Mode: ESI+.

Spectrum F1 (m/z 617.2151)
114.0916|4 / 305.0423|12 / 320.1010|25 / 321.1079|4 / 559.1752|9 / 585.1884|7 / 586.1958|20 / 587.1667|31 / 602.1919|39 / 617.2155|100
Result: Not annotated. tR 5.3 min.

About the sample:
Organism or sample type: Euphorbiaceae
Acquired on: Q-Exactive Plus
Preparation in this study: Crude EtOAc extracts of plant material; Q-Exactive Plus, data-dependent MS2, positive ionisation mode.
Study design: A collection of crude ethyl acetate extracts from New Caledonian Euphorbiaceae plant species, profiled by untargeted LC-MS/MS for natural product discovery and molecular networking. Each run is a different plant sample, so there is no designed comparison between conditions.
Method: Q-Exactive Plus, ddMS2, positive mode
Setting: New Caledonia
Material: plant crude extract
Extract: ethyl acetate
Study: New Caledonian Euphorbiaceae part1
Keywords: euphorbiaceae, new-caledonia
